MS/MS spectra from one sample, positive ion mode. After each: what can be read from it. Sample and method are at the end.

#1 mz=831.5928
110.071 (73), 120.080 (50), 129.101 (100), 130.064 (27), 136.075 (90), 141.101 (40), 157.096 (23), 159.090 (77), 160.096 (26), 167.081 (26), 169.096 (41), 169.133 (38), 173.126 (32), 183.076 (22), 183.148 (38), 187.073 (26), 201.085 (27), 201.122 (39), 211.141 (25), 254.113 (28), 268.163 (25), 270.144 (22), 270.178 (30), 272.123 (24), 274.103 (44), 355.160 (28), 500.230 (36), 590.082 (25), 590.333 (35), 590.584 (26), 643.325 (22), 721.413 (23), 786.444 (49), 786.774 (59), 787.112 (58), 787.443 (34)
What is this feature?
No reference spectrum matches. No confident formula. Small ions: 136.075 C8H10NO+, 120.080 C8H10N+, 110.071 C5H8N3+. RT 377 s.

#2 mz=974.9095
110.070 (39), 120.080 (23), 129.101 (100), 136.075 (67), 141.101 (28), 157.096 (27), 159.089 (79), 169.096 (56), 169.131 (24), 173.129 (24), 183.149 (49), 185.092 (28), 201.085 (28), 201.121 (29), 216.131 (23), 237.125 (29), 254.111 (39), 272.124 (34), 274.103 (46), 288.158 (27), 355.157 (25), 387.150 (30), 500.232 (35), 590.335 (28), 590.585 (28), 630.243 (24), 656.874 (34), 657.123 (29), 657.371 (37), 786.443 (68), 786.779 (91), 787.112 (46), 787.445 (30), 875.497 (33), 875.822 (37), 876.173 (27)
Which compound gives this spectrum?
Best ion formula, uncertain: C62H120NO6+. Some main peaks are unassigned, so the spectrum may be mixed. RT 377 s.

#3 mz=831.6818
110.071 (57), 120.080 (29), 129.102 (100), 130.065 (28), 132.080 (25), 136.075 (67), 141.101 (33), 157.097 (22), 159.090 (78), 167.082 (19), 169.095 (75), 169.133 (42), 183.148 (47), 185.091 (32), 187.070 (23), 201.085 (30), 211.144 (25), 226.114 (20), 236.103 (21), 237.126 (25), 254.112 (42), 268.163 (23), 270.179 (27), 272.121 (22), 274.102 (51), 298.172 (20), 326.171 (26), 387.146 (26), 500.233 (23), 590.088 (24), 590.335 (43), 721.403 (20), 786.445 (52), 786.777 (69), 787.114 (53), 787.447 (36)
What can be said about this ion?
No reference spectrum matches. No confident formula. Small ions: 132.080 C9H10N+, 130.065 C9H8N+, 120.080 C8H10N+. RT 379 s.

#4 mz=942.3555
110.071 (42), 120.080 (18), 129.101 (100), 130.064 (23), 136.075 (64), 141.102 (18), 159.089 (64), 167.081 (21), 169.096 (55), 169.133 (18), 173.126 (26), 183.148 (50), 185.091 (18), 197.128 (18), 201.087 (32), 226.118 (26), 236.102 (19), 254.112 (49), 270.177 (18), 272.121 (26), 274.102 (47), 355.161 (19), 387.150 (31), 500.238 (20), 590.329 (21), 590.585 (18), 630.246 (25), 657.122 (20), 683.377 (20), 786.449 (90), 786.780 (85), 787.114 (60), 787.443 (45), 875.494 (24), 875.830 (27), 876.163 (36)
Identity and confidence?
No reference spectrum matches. No confident formula. Small ions: 141.102 C7H13N2O+, 120.080 C8H10N+, 110.071 C5H8N3+. RT 379 s.

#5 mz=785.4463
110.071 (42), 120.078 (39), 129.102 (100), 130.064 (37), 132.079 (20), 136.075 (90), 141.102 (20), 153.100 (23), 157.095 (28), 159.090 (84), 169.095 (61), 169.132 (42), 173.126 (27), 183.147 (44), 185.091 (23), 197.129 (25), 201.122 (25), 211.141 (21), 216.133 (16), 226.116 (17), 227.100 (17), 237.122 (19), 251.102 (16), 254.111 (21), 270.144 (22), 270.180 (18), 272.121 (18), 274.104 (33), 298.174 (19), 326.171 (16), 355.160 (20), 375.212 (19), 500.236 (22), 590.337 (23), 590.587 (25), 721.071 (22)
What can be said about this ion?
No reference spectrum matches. No confident formula. Small ions: 141.102 C7H13N2O+, 130.064 C9H8N+. RT 379 s.

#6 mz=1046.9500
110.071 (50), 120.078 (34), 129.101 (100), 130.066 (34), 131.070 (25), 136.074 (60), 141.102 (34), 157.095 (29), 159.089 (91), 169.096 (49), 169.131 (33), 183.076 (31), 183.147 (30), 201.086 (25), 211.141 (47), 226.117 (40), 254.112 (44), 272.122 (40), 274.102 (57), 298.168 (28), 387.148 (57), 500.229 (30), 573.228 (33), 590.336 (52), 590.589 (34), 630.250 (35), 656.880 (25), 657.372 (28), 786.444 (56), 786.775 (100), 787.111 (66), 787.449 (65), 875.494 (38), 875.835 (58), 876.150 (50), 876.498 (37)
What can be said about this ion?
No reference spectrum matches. No confident formula. Small ions: 131.070 C6H11O3+, 130.066 C9H8N+. RT 379 s.

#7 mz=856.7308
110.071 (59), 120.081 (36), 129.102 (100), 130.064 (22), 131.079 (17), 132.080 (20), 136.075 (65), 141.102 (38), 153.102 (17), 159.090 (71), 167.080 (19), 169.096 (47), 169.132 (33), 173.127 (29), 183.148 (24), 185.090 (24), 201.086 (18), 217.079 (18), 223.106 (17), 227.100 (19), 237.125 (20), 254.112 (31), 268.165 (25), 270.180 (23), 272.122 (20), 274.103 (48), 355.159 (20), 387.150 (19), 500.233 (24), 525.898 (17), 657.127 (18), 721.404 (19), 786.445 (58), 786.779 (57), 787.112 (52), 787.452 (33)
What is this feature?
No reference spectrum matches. No confident formula. Small ions: 159.090 C10H11N2+, 153.102 C8H13N2O+, 141.102 C7H13N2O+, 132.080 C9H10N+, 130.064 C9H8N+, 120.081 C8H10N+. RT 380 s.

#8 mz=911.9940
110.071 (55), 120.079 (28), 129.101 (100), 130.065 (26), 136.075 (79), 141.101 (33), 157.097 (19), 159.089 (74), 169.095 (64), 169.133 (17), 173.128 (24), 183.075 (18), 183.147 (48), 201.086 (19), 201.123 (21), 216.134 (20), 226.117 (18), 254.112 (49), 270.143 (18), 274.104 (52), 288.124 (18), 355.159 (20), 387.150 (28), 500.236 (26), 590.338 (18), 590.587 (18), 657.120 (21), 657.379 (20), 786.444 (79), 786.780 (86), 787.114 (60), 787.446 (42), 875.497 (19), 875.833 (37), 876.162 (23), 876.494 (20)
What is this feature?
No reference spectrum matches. No confident formula. Small ions: 169.133 C9H17N2O+, 130.065 C9H8N+. RT 380 s.

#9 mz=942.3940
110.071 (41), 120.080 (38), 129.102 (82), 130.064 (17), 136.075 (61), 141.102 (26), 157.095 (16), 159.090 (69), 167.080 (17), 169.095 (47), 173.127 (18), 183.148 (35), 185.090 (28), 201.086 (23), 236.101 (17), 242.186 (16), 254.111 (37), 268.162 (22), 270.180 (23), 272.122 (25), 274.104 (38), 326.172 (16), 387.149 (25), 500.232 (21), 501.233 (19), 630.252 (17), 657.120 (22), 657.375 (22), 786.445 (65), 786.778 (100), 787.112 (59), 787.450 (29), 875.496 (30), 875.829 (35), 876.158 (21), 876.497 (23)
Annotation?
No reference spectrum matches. No confident formula. Small ions: 130.064 C9H8N+, 120.080 C8H10N+, 110.071 C5H8N3+. RT 380 s.

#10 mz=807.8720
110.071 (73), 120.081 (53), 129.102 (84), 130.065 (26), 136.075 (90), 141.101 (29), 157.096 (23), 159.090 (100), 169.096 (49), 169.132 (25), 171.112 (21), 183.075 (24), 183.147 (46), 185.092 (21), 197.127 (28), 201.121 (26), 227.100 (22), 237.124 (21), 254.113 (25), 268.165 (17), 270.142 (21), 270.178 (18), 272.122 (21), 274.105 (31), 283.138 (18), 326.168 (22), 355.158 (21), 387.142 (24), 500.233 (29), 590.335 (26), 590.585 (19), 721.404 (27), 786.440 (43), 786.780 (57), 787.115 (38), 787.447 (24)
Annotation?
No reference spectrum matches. No confident formula. Small ions: 130.065 C9H8N+, 120.081 C8H10N+. RT 381 s.

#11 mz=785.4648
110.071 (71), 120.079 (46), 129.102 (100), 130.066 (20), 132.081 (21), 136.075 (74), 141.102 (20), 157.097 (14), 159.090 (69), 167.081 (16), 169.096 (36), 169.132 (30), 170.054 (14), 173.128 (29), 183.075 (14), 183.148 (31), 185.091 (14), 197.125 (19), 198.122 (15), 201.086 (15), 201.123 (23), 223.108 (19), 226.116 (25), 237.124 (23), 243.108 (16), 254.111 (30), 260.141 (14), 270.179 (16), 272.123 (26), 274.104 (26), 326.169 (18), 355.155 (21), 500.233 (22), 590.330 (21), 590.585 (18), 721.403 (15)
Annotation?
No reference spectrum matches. No confident formula. Small ions: 132.081 C9H10N+, 130.066 C9H8N+. RT 381 s.

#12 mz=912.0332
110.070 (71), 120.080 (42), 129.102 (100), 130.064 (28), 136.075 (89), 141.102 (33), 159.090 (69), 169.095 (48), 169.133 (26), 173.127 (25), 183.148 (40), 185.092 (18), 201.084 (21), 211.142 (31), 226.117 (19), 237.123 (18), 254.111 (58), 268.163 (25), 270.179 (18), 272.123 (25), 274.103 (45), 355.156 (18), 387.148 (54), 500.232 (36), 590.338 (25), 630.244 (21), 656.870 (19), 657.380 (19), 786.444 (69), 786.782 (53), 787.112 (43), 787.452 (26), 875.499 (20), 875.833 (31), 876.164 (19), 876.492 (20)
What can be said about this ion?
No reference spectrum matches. No confident formula. Small ions: 141.102 C7H13N2O+, 120.080 C8H10N+, 110.070 C5H8N3+. RT 383 s.

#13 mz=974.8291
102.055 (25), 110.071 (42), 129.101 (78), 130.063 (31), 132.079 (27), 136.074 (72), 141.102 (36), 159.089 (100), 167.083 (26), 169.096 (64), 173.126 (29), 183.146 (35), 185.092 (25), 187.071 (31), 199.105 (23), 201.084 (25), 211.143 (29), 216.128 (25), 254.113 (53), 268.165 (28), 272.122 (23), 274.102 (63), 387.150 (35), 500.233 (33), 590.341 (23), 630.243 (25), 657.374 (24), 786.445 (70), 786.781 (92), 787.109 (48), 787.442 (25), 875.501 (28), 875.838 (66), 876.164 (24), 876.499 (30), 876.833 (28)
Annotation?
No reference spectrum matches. No confident formula. Small ions: 102.055 C4H8NO2+. RT 383 s.

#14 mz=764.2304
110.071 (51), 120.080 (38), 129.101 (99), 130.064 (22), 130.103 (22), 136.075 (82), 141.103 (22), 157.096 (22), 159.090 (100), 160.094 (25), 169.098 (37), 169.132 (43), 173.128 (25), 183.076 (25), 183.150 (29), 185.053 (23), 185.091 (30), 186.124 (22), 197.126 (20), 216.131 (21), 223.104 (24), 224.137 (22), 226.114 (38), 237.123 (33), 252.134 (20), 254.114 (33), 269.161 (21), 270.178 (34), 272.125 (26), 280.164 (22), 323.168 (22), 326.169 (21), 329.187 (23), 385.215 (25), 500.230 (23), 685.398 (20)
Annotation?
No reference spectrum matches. No confident formula. Small ions: 130.064 C9H8N+, 120.080 C8H10N+. RT 384 s.

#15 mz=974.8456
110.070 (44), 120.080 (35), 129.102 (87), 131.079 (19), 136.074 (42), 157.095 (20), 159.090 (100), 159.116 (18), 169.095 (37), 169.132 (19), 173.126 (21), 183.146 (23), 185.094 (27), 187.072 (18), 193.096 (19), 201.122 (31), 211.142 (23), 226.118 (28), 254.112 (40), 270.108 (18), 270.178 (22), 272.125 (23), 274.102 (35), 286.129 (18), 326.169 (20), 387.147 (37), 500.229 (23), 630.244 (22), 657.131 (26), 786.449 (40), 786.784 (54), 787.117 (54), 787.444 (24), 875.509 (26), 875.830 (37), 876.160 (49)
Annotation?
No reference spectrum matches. No confident formula. Small ions: 159.116 C12H15+, 120.080 C8H10N+, 110.070 C5H8N3+. RT 385 s.

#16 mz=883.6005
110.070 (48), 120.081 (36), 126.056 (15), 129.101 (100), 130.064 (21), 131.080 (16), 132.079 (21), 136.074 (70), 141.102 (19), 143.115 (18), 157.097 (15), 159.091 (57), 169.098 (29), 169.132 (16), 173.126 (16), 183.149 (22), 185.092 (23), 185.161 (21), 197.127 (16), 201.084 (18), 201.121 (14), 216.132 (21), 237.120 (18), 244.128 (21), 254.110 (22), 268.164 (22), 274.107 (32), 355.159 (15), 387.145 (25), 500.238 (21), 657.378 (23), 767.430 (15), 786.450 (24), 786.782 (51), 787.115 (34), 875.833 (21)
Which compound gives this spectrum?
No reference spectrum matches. No confident formula. Small ions: 159.091 C10H11N2+, 130.064 C9H8N+, 120.081 C8H10N+, 110.070 C5H8N3+. RT 388 s.

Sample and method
Organism: Mus musculus
Mass spectrometer: maXis
Preparation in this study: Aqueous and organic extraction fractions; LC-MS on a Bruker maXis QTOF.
Sample: extract: aqueous
Dataset: Mouse dataset
Accession: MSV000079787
